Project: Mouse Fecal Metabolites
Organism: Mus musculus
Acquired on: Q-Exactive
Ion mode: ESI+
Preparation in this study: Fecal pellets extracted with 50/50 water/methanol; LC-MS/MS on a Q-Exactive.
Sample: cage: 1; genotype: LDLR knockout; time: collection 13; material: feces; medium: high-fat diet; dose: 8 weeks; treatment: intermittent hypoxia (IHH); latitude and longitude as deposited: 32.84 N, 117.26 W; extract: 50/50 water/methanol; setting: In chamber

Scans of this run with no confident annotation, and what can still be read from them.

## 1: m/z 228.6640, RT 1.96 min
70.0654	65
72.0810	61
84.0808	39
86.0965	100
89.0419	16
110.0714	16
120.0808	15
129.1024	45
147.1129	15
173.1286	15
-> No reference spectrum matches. No formula scored well.

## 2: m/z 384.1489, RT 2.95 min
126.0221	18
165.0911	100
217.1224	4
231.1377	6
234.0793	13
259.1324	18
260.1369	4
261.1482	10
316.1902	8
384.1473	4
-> C18H26NO6S+; most likely C18H25NO6S as [M+H]+. No structure assigned.
Peak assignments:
126.0221 C2H8NO3S+
165.0911 C10H13O2+
217.1224 C14H17O2+
231.1377 C15H19O2+
234.0793 C9H16NO4S+
259.1324 C16H19O3+
261.1482 C16H21O3+
384.1473 C18H26NO6S+ (precursor)

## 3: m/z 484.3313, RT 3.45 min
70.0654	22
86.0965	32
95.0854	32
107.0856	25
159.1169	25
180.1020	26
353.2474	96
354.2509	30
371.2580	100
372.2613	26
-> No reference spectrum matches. No formula scored well. By mass alone: 159.1169 C12H15+, 107.0856 C8H11+, 95.0854 C7H11+, 86.0965 C5H12N+, 70.0654 C4H8N+. Commonly read as 86.0965 (leucine or isoleucine immonium), 70.0654 (proline immonium), though other structures fit.

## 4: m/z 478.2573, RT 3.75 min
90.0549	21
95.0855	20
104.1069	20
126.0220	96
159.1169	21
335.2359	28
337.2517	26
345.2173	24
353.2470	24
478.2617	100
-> Ion formula probably C26H40NO5S+. Class: Steroids and steroid derivatives.
Peak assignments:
90.0549 C3H8NO2+
95.0855 C7H11+
104.1069 C5H14NO+
126.0220 C2H8NO3S+
159.1169 C12H15+
335.2359 C24H31O+
337.2517 C24H33O+
353.2470 C24H33O2+
478.2617 C26H40NO5S+ (precursor)

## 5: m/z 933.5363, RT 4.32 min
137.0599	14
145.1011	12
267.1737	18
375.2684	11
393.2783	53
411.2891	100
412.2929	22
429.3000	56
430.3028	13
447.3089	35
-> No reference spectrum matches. No formula scored well. By mass alone: 145.1011 C11H13+.

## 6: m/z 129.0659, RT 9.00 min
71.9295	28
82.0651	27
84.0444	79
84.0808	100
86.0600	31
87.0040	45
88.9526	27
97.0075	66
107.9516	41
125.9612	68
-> C5H9N2O2+; most likely C5H8N2O2 as [M+H]+. No structure assigned. Much of the strong signal is not assigned to this ion.
